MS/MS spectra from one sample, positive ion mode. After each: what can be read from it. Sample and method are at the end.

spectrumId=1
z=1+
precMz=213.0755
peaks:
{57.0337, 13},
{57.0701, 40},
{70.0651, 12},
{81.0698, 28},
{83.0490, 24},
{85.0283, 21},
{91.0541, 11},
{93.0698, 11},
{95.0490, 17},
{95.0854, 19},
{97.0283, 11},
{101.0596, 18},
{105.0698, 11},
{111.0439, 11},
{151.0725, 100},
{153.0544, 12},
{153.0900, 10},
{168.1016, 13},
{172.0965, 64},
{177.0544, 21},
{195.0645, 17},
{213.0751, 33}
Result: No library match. Formula: undetermined. Losses from the precursor: H2O to 195.0645, 2 H2O to 177.0544, C2H4O2 to 153.0544. Fragments with one fitting formula: 153.0544 C8H9O3+, 111.0439 C6H7O2+, 105.0698 C8H9+, 101.0596 C5H9O2+, 97.0283 C5H5O2+, 95.0854 C7H11+, 95.0490 C6H7O+, 93.0698 C7H9+, 91.0541 C7H7+, 85.0283 C4H5O2+, 83.0490 C5H7O+, 81.0698 C6H9+, 70.0651 C4H8N+, 57.0701 C4H9+, 57.0337 C3H5O+. It comes off at 90 s.

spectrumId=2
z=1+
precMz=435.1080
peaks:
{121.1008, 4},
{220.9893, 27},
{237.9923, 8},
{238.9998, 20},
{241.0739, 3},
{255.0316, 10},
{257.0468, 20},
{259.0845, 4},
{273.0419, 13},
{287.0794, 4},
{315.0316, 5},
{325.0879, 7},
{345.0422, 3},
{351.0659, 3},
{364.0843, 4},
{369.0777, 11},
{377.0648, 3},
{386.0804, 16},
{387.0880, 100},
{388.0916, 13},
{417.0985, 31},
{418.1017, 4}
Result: Probably not a sample metabolite as such: iron adduct ion, FeC18H25N3O6+. (p = 0.63). It comes off at 105 s.

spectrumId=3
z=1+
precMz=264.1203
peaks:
{67.0543, 13} = C5H7+,
{72.0808, 66} = C4H10N+,
{81.0698, 27} = C6H9+,
{95.0854, 23} = C7H11+,
{109.1011, 20} = C8H13+,
{116.0705, 51} = C5H10NO2+,
{120.0807, 47} = C8H10N+,
{121.1011, 10} = C9H13+,
{123.1167, 9} = C9H15+,
{135.0416, 48} = C6H8NaO2+,
{139.0390, 10} = C7H7O3+,
{149.0596, 10} = C9H9O2+,
{153.0521, 15} = C6H10NaO3+,
{157.0757, 12},
{166.0860, 10} = C9H12NO2+,
{168.0779, 22},
{175.0866, 11},
{203.1067, 11},
{223.0939, 100} = C10H16NaO4+,
{245.2262, 21},
{246.1109, 16},
{264.1208, 37} = C12H19NNaO4+ (precursor)
Result: C12H19NNaO4+; most likely C12H19NO4 as [M+Na]+. No structure assigned. This scan alone may not settle the call. (p = 0.72). It comes off at 117 s.

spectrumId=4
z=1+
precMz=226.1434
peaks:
{86.0963, 24} = C5H12N+,
{95.0855, 14} = C7H11+,
{110.0600, 16} = C6H8NO+,
{121.0283, 18} = C7H5O2+,
{121.1010, 14} = C9H13+,
{126.0549, 16} = C6H8NO2+,
{133.0647, 15} = C9H9O+,
{135.0440, 36},
{136.0475, 14},
{149.0960, 20} = C10H13O+,
{151.0727, 28},
{165.0895, 69},
{167.0701, 13} = C9H11O3+,
{167.1065, 62} = C10H15O2+,
{169.0493, 13},
{181.0494, 15},
{185.0596, 39},
{208.0062, 20},
{208.0593, 11},
{208.1330, 100} = C12H18NO2+,
{209.1171, 16} = C12H17O3+,
{226.1436, 61} = C12H20NO3+ (precursor)
Result: C12H20NO3+; most likely C12H19NO3 as [M+H]+. No structure assigned. (p = 0.76). It comes off at 119 s.

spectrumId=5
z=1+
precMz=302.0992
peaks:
{81.0335, 17} = C5H5O+,
{85.0283, 13} = C4H5O2+,
{86.0963, 15} = C5H12N+,
{93.0698, 11} = C7H9+,
{102.0913, 27} = C5H12NO+,
{120.0443, 11} = C7H6NO+,
{121.0283, 14} = C7H5O2+,
{121.0476, 12},
{123.1167, 10} = C9H15+,
{125.0596, 43} = C7H9O2+,
{130.0651, 100} = C9H8N+,
{138.0549, 10} = C7H8NO2+,
{139.0751, 18} = C8H11O2+,
{143.1179, 14},
{157.1333, 14},
{163.0750, 14} = C10H11O2+,
{181.0858, 17} = C10H13O3+,
{195.0911, 12},
{259.0580, 11} = C12H12NaO5+,
{260.0611, 46},
{261.0731, 14} = C12H14NaO5+,
{285.1232, 21}
Result: Ion formula probably C14H17NNaO5+. This scan alone may not settle the call. (p = 0.72). It comes off at 121 s.
Structure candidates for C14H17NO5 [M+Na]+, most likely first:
C=C1C(O)C2(C(=O)N1OC)C(=CCC)C=CC(=O)C2O, p=0.15
CCC=C1C=CC(=O)C(O)C12C(=O)N(OC)C1(C)OC21, p=0.05
none of these, p=0.80

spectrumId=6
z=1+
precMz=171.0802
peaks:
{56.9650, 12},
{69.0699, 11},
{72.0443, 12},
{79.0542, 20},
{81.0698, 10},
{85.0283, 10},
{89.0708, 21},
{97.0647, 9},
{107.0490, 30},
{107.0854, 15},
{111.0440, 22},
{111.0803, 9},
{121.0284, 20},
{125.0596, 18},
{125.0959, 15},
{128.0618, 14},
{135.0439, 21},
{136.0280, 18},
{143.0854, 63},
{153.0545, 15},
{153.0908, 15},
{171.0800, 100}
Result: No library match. Formula: undetermined. Losses from the precursor: CO to 143.0854. Fragments with one fitting formula: 143.0854 C11H11+, 107.0854 C8H11+, 79.0542 C6H7+. It comes off at 123 s.

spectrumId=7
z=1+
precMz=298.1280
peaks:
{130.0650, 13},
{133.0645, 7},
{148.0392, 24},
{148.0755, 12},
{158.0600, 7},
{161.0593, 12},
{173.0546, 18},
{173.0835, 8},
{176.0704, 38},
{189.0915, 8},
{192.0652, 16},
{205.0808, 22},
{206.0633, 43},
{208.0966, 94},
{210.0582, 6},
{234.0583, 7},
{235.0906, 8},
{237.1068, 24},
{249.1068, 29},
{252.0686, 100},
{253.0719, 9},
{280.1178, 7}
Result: Ion formula probably C14H20NO6+. It comes off at 125 s.

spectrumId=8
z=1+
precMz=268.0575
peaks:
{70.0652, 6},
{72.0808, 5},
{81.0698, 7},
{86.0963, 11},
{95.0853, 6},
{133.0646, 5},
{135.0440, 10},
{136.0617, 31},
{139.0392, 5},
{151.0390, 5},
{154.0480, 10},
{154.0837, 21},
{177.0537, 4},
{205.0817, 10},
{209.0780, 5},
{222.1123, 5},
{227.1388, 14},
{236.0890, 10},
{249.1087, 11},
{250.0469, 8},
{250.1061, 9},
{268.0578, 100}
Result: Ion formula probably C13H11NNaO4+. Another ion of the same compound would help confirm this. It comes off at 131 s.

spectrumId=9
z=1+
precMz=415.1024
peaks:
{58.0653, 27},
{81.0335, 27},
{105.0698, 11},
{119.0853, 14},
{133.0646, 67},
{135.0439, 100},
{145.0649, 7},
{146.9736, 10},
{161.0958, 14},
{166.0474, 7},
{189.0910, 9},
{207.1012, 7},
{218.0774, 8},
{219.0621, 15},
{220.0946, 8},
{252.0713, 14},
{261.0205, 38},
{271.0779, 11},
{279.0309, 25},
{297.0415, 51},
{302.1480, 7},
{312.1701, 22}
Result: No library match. Formula: undetermined. Fragments with one fitting formula: 119.0853 C9H11+, 105.0698 C8H9+, 81.0335 C5H5O+, 58.0653 C3H8N+. It comes off at 134 s.

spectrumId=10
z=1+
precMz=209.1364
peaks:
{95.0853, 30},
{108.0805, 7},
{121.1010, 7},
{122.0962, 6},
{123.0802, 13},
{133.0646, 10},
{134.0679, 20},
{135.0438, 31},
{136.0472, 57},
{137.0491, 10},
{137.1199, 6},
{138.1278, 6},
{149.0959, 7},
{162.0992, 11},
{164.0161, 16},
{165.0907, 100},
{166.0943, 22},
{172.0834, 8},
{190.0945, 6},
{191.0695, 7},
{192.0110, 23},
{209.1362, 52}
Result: The ion is C12H18NO2+. The selected precursor is its M+1 isotope peak. (p = 0.94). It comes off at 139 s.

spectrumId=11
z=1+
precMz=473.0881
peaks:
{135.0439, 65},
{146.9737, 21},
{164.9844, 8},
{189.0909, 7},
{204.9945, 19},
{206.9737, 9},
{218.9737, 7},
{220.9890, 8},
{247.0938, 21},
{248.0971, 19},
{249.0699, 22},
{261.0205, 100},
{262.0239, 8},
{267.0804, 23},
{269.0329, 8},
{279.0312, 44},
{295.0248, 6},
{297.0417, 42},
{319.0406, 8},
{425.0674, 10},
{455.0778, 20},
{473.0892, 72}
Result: Probably not a sample metabolite as such: calcium adduct ion, CaC17H25N2O9S+. (p = 0.55). It comes off at 140 s.

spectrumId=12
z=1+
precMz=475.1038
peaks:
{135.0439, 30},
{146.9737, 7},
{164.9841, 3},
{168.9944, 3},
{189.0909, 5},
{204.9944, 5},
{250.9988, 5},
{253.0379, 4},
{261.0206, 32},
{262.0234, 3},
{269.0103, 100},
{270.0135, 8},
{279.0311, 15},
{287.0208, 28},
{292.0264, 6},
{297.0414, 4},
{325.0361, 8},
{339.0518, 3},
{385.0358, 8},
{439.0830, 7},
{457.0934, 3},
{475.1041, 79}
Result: Likely metal adduct ion. (p = 0.54). It comes off at 151 s.

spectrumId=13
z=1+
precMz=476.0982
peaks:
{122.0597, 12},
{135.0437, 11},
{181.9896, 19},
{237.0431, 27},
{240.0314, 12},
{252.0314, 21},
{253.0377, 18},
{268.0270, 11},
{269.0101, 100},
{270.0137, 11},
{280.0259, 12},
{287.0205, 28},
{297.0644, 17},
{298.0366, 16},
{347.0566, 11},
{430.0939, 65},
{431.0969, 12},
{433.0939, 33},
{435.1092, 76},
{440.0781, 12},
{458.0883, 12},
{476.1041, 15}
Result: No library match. Formula: undetermined. Losses from the precursor: H2O to 458.0883, 2 H2O to 440.0781, HNCO to 433.0939, CH2O2 to 430.0939. Fragments with one fitting formula: 122.0597 C7H8NO+. It comes off at 162 s.

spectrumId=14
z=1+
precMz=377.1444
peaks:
{57.0337, 5} = C3H5O+,
{69.0335, 8} = C4H5O+,
{71.0492, 4} = C4H7O+,
{81.0335, 8} = C5H5O+,
{99.0440, 8} = C5H7O2+,
{100.0756, 6} = C5H10NO+,
{116.0707, 4} = C5H10NO2+,
{137.0595, 7} = C8H9O2+,
{141.0546, 5} = C7H9O3+,
{151.0730, 5},
{165.0880, 5},
{166.0473, 9},
{172.0864, 4} = C10H10N3+,
{181.0856, 32} = C10H13O3+,
{197.0807, 29} = C10H13O4+,
{230.0454, 9} = C12H8NO4+,
{243.0874, 76} = C12H11N4O2+,
{244.0912, 7},
{248.0885, 5},
{313.1151, 19},
{359.1336, 5} = C17H19N4O5+,
{377.1466, 100} = C17H21N4O6+ (precursor)
Result: [M+H]+ of C17H20N4O6, probably Riboflavin, Cc1cc2nc3c(=O)[nH]c(=O)nc-3n(CC(O)C(O)C(O)CO)c2cc1C. Likely class: Pteridines and derivatives. (p = 0.76). It comes off at 163 s.
Structure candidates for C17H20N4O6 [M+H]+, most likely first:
Riboflavin, Cc1cc2nc3c(=O)[nH]c(=O)nc-3n(CC(O)C(O)C(O)CO)c2cc1C, p=0.76
Cc1cc2nc3[nH]c(=O)n(CC(O)C(O)C(O)CO)c(=O)c3nc2cc1C, p=0.06
Cc1cccc2c1nc1c(=O)n(C)c(=O)nc-1n2CC(O)C(O)C(O)CO, p=0.05
Cc1cc2nc(-c3nnco3)c(=O)n(CC(O)C(O)C(O)CO)c2cc1C, p=0.05
none of these, p=0.08

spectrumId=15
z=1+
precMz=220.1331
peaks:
{105.0698, 2} = C8H9+,
{121.0646, 2} = C8H9O+,
{133.0646, 2} = C9H9O+,
{142.0318, 1},
{147.0801, 1} = C10H11O+,
{151.0386, 2},
{151.0725, 5},
{160.0742, 1},
{161.0594, 2} = C10H9O2+,
{165.0886, 1},
{174.0040, 2},
{174.0908, 18} = C11H12NO+,
{175.0750, 2} = C11H11O2+,
{175.0944, 1},
{179.0336, 4},
{188.0473, 2},
{192.0759, 1},
{192.1013, 7} = C11H14NO2+,
{193.0491, 9},
{202.0855, 6},
{203.0700, 2},
{220.1326, 100} = C13H18NO2+ (precursor)
Result: C13H18NO2+; most likely C13H17NO2 as [M+H]+. No structure assigned. (p = 0.79). It comes off at 174 s.

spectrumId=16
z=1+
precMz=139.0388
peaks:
{65.0386, 7} = C5H5+,
{67.0543, 3},
{69.0698, 2},
{79.0542, 5},
{80.0494, 5},
{81.0698, 8},
{83.0490, 6} = C5H7O+,
{93.0334, 7} = C6H5O+,
{93.0698, 11},
{95.0126, 3},
{95.0490, 5} = C6H7O+,
{95.0854, 4},
{97.0284, 3},
{97.0647, 9},
{111.0439, 5} = C6H7O2+,
{111.0803, 2},
{120.0443, 15},
{121.0282, 100} = C7H5O2+,
{121.0645, 2},
{121.1010, 6},
{122.0315, 7},
{139.0389, 12} = C7H7O3+ (precursor)
Result: C7H7O3+; most likely C7H6O3 as [M+H]+. No structure assigned. (p = 0.77). It comes off at 181 s.
Structure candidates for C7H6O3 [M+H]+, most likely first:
3-(furan-2-yl)prop-2-enoic acid, O=C(O)C=Cc1ccco1, p=0.07
5-(2-oxopropylidene)furan-2-one, CC(=O)C=C1C=CC(=O)O1, p=0.05
none of these, p=0.88

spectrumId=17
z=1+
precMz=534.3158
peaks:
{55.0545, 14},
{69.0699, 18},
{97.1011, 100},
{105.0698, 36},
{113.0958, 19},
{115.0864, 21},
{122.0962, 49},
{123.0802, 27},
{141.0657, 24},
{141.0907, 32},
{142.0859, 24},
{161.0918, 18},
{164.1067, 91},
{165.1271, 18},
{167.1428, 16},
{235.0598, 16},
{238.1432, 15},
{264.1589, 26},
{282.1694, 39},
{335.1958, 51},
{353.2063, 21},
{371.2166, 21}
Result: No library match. Formula candidates: C28H44N3O7+ 0.38. Fragments with one fitting formula: 167.1428 C11H19O+, 165.1271 C11H17O+, 164.1067 C10H14NO+, 161.0918 C6H13N2O3+, 142.0859 C7H12NO2+, 141.0907 C8H13O2+, 141.0657 C6H9N2O2+, 123.0802 C8H11O+, 122.0962 C8H12N+, 115.0864 C5H11N2O+, 113.0958 C7H13O+, 105.0698 C8H9+, 97.1011 C7H13+, 69.0699 C5H9+, 55.0545 C4H7+. It comes off at 191 s.

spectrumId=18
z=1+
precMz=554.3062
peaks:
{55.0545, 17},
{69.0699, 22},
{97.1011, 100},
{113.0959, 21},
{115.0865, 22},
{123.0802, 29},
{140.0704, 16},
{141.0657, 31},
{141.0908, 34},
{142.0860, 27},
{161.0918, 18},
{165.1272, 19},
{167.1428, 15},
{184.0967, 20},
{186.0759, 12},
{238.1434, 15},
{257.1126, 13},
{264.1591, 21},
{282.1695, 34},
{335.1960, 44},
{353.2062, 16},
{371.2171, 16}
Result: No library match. Formula candidates: C27H44N3O9+ 0.20. Fragments with one fitting formula: 167.1428 C11H19O+, 165.1272 C11H17O+, 161.0918 C6H13N2O3+, 142.0860 C7H12NO2+, 141.0908 C8H13O2+, 141.0657 C6H9N2O2+, 140.0704 C7H10NO2+, 123.0802 C8H11O+, 115.0865 C5H11N2O+, 113.0959 C7H13O+, 97.1011 C7H13+, 69.0699 C5H9+, 55.0545 C4H7+. It comes off at 192 s.

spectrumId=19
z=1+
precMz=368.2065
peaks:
{81.0698, 3},
{121.1011, 7} = C9H13+,
{125.0596, 6} = C7H9O2+,
{139.0751, 8} = C8H11O2+,
{149.0959, 4} = C10H13O+,
{151.0727, 3},
{166.0858, 3},
{167.0701, 6} = C9H11O3+,
{167.1064, 10} = C10H15O2+,
{184.0966, 100} = C9H14NO3+,
{185.1000, 6},
{185.1170, 22} = C10H17O3+,
{225.1240, 2}
Result: Ion formula probably C19H30NO6+. (p = 0.78). It comes off at 194 s.

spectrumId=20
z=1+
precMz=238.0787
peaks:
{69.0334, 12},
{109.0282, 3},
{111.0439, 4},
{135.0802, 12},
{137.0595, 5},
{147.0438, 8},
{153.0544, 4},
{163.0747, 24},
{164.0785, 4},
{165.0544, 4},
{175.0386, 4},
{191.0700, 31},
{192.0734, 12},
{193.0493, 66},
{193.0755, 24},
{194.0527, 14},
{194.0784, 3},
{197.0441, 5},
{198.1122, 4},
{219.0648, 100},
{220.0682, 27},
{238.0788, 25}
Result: Tentatively Radicinin, CC=Cc1cc2c(c(=O)o1)C(=O)C(O)C(C)O2 (C12H12O5, [M+H]+). The selected precursor is its M+1 isotope peak. (p = 0.59). It comes off at 201 s.

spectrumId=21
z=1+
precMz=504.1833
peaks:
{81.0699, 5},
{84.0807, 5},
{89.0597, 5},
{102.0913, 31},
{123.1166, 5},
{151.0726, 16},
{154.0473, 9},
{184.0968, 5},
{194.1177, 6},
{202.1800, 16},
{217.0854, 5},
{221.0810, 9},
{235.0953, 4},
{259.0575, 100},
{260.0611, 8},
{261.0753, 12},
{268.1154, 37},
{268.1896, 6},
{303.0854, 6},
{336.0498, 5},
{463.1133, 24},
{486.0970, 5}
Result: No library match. Formula candidates: C23H31NNaO10+ 0.09. Fragments with one fitting formula: 123.1166 C9H15+, 102.0913 C5H12NO+, 81.0699 C6H9+. It comes off at 204 s.

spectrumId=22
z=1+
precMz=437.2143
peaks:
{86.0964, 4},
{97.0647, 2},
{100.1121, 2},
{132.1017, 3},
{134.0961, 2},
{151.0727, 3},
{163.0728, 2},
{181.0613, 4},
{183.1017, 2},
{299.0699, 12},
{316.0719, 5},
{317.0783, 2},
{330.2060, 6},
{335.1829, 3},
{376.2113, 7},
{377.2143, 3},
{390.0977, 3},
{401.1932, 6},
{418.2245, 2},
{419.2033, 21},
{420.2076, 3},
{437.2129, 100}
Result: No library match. Formula: undetermined. Losses from the precursor: H2O to 419.2033, 2 H2O to 401.1932. Fragments with one fitting formula: 134.0961 C9H12N+, 132.1017 C6H14NO2+, 100.1121 C6H14N+, 97.0647 C6H9O+, 86.0964 C5H12N+. It comes off at 216 s.

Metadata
Instrument: Q Exactive
Run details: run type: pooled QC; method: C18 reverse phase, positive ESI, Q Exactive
Dataset: Chemical and Genetic Fungal Diversity
